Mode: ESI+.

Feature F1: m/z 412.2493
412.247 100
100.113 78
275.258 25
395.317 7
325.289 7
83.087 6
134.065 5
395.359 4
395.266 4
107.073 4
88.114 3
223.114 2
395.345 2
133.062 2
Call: By mass alone: 100.113 C6H14N+, 83.087 C6H11+. No confident formula. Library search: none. It comes off at 177 s.

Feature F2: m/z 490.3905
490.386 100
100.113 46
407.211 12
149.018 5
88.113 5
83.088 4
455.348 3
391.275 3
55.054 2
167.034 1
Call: Tentative composition C30H52NO4+. A better scan would help confirm this. (p = 0.86). It comes off at 177 s.
Peaks: 55.054 C4H7+; 88.113 C5H14N+; 100.113 C6H14N+; 490.386 precursor

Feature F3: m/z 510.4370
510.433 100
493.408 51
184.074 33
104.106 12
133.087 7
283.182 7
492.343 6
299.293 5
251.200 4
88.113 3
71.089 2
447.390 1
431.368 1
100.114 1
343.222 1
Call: By mass alone: 133.087 C6H13O3+, 104.106 C5H14NO+, 88.113 C5H14N+. Often a marker: 104.106 (choline); isomers are possible. No confident formula. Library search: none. It comes off at 177 s.

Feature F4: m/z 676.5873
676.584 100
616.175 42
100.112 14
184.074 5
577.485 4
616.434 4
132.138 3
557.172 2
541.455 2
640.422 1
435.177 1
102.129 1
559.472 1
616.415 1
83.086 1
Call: By mass alone: 132.138 C7H18NO+, 100.112 C6H14N+. No confident formula. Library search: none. It comes off at 179 s.

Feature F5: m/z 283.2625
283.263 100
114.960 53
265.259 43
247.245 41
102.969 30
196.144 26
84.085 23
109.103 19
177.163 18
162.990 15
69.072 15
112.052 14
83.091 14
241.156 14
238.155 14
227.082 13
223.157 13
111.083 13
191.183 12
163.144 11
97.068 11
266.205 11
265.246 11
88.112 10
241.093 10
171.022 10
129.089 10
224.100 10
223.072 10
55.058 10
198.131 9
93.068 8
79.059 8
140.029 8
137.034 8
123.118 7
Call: Composition C18H35O2+; not identified further. A better scan would help confirm this. It comes off at 180 s.

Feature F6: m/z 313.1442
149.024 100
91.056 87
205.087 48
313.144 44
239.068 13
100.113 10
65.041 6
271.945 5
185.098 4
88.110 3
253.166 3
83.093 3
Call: [M+H]+ of C19H20O4; probably Benzyl butyl phthalate, CCCCOC(=O)c1ccccc1C(=O)OCc1ccccc1 or a near isomer. Class: Benzene and substituted derivatives. A better scan would help confirm this. (p = 0.76). It comes off at 180 s.
Chance of each structure for C19H20O4 [M+H]+: 76% Benzyl butyl phthalate, CCCCOC(=O)c1ccccc1C(=O)OCc1ccccc1; 24% something else
Peaks: 149.024 C8H5O3+; 205.087 C12H13O3+; 313.144 precursor

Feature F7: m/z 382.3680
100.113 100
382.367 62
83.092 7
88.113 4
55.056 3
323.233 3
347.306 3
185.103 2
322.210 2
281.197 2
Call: Tentative composition C24H48NO2+. A better scan would help confirm this. (p = 0.73). It comes off at 180 s.
Peaks: 100.113 C6H14N+; 382.367 precursor

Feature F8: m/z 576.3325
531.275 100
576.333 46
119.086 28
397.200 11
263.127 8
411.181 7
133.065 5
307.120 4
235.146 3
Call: Losses from the precursor: C2H7N to 531.275. By mass alone: 119.086 C9H11+. Tentative formulas, best first: C35H46NO6+ (score 0.25, explains 92%). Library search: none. It comes off at 181 s.

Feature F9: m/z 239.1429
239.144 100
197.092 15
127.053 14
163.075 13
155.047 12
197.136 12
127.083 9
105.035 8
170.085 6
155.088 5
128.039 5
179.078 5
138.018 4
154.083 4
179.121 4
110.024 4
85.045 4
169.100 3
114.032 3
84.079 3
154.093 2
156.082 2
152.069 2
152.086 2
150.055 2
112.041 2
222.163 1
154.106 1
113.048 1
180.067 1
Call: Losses from the precursor: C2H4O2 to 179.121. No confident formula. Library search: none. It comes off at 182 s.

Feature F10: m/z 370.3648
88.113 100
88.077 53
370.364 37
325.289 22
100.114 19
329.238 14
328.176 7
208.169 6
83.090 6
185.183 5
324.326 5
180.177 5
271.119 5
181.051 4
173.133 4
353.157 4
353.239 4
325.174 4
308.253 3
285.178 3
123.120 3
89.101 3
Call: Tentative composition C23H48NO2+. A better scan would help confirm this. It comes off at 182 s.

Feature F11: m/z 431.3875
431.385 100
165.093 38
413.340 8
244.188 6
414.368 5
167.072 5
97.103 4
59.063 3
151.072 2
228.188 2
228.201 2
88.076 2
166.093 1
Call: Tentative composition C29H51O2+. Possibly formed in the source. It comes off at 183 s.

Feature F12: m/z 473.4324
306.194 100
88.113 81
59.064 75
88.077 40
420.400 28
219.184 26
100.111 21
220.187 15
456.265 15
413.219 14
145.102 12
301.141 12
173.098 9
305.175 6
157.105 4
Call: By mass alone: 145.102 C11H13+, 100.111 C6H14N+, 88.113 C5H14N+. No confident formula. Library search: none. It comes off at 183 s.

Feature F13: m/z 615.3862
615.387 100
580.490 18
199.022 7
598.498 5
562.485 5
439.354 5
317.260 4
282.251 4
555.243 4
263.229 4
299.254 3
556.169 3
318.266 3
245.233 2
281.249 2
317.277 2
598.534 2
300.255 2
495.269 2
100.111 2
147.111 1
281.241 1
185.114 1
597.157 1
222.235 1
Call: Composition C34H56NaO8+; not identified further. This ion alone may not settle the call. It comes off at 183 s.

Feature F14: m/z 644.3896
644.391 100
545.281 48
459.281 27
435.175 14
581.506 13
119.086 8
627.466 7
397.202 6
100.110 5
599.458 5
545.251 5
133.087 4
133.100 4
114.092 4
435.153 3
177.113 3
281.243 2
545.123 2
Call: Tentative composition C31H60NNaO9P+. This ion alone may not settle the call. It comes off at 184 s.

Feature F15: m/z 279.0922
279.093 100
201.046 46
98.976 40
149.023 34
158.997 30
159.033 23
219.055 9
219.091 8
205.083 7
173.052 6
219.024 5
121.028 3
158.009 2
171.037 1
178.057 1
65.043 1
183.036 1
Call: [M+H]+ of C18H15OP: Triphenylphosphine oxide, O=P(c1ccccc1)(c1ccccc1)c1ccccc1, or an isomer much like it. It comes off at 184 s.

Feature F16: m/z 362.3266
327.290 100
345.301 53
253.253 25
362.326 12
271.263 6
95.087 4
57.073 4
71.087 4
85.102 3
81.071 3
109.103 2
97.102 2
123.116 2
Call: Likely the lipid MG 17:0 (C20H40O4, [M+NH4]+). (p = 0.83). It comes off at 185 s.
Peaks: 95.087 C7H11+; 253.253 C17H33O+; 271.263 C17H35O2+; 327.290 C20H39O3+; 345.301 C20H41O4+; 362.326 precursor

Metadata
Organism: Homo sapiens
Study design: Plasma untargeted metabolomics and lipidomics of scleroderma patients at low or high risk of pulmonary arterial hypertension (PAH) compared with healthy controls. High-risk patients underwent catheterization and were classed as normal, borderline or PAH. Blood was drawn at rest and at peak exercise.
Treatment: peak exercise
Method: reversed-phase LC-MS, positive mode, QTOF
Material: plasma
Clinical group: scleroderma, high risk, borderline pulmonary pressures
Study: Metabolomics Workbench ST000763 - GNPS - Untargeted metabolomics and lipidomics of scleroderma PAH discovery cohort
